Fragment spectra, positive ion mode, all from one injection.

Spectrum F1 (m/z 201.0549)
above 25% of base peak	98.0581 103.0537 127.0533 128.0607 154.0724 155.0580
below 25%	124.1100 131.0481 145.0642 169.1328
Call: Neutral losses: C2H2O3 to 127.0533. Retention 7.7 min.

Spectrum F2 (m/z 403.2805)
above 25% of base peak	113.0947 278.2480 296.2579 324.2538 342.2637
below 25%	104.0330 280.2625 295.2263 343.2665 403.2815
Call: Low-mass fragments fit 104.0330 C3H6NO3+. Candidate ion formulas, none certain: C20H39N2O6+ (score 0.08, explains 100%). Retention 7.8 min.

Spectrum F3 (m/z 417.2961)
above 25% of base peak	104.0325 [C3H6NO3+] 109.0996 [C8H13+] 280.2624 [C18H34NO+ loss of C3H7NO5] 292.2636 [C19H34NO+ loss of C2H7NO5] 310.2728 [C19H36NO2+ loss of C2H5NO4] 356.2793 [C20H38NO4+ loss of CH3NO2]
below 25%	149.0234 [C8H5O3+] 294.2784 [C19H36NO+ loss of C2H5NO5] 338.2690 [C20H36NO3+ loss of CH5NO3] 357.2800
Call: Likely formula C21H40N2O6 ([M+H]+, ion C21H41N2O6+). Retention 8.2 min.

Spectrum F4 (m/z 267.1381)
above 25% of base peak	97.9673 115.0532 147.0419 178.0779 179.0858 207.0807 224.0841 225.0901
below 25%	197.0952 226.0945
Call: Likely calcium adduct ion: CaC15H24Na+. Retention 7.1 min.

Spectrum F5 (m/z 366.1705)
above 25% of base peak	237.0900 [C16H13O2+ loss of C6H11NO2] 265.0862 [C17H13O3+ loss of C5H11NO] 307.1331 [C20H19O3+ loss of C2H5NO] 366.1694 [C22H24NO4+ precursor]
below 25%	191.0863 [C15H11+ loss of C7H13NO4] 221.0975 225.0899 [C15H13O2+ loss of C7H11NO2] 279.1392 [C19H19O2+ loss of C3H5NO2] 292.1097 320.1653 [C21H22NO2+ loss of CH2O2]
Call: Ion formula probably C22H24NO4+. Retention 7.2 min.

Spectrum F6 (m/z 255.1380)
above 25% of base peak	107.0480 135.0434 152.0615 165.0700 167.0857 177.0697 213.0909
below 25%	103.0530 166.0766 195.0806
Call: Likely calcium adduct ion: CaC14H24Na+. Retention 8.8 min.

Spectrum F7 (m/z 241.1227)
above 25% of base peak	105.0686 [C8H9+ loss of C8H8O2] 107.0479 [C7H7O+ loss of C9H10O] 212.0829
below 25%	103.0529 [C8H7+ loss of C8H10O2] 135.0425 [C8H7O2+ loss of C8H10] 152.0618 165.0691 [C13H9+ loss of C3H8O2] 167.0844 [C13H11+ loss of C3H6O2] 211.0756 [C14H11O2+ loss of C2H6] 213.0886
Call: Ion formula probably C16H17O2+. May be an in-source fragment. Retention 8.2 min.

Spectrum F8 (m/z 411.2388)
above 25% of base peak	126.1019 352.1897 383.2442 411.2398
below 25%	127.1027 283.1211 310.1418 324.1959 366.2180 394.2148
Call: Neutral losses: NH3 to 394.2148, CO to 383.2442, CH3NO to 366.2180. Candidate ion formulas, none certain: C20H35N4O3S+ (score 0.48, explains 89%). Retention 8.2 min.

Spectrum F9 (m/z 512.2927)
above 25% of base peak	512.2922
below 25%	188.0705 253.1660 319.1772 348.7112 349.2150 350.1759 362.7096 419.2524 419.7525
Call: Not annotated. Retention 7.8 min.

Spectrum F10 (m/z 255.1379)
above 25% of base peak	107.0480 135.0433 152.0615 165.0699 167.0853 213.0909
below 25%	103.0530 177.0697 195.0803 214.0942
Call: Likely calcium adduct ion: CaC14H24Na+. Retention 8.8 min.

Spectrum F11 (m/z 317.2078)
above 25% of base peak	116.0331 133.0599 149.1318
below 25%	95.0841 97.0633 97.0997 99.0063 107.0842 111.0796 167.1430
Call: Low-mass fragments fit 116.0331 C4H6NO3+, 97.0997 C7H13+. Candidate ion formulas, none certain: C15H29N2O5+ (score 0.41, explains 93%). Retention 7.0 min.

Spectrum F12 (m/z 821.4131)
above 25% of base peak	337.2230 365.2164 821.4139 [C41H57N8O10+ precursor]
below 25%	155.0804 [C7H11N2O2+] 183.1478 [C10H19N2O+] 185.0909 [C8H13N2O3+] 252.1340 429.2134 457.2072 793.4241 [C40H57N8O9+ loss of CO]
Call: Likely formula C41H56N8O10 ([M+H]+, ion C41H57N8O10+). Retention 7.0 min.

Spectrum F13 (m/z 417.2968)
above 25% of base peak	95.0847 [C7H11+] 109.1003 [C8H13+] 292.2631 [C19H34NO+ loss of C2H7NO5] 294.2784 [C19H36NO+ loss of C2H5NO5] 310.2741 [C19H36NO2+ loss of C2H5NO4] 338.2686 [C20H36NO3+ loss of CH5NO3] 356.2788 [C20H38NO4+ loss of CH3NO2] 417.2956 [C21H41N2O6+ precursor]
below 25%	149.0233 [C8H5O3+] 320.2588 [C20H34NO2+ loss of CH7NO4]
Call: Likely formula C21H40N2O6 ([M+H]+, ion C21H41N2O6+). Retention 8.2 min.

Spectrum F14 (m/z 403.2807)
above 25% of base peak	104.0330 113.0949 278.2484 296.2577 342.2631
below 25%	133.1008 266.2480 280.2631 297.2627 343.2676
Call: Low-mass fragments fit 104.0330 C3H6NO3+. Retention 7.7 min.

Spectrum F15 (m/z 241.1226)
above 25% of base peak	103.0531 [C8H7+ loss of C8H10O2] 105.0686 [C8H9+ loss of C8H8O2] 107.0478 [C7H7O+ loss of C9H10O] 135.0431 [C8H7O2+ loss of C8H10] 165.0698 [C13H9+ loss of C3H8O2] 211.0761 [C14H11O2+ loss of C2H6] 212.0832 213.0893
below 25%	163.0756 [C10H11O2+ loss of C6H6] 167.0856 [C13H11+ loss of C3H6O2]
Call: Ion formula probably C16H17O2+. May be an in-source fragment. Retention 8.2 min.

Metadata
Sample origin: Photorhabdus or Xenorhabdus
MS platform: impact
Preparation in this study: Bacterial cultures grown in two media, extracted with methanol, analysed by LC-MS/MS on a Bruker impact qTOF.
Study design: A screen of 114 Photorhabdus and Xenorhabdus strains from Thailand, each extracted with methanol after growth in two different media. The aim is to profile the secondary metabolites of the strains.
Material: bacterial culture extract
Method: Bruker impact qTOF LC-MS/MS
Extract: methanol
Data set: PhotoXeno Thai screen
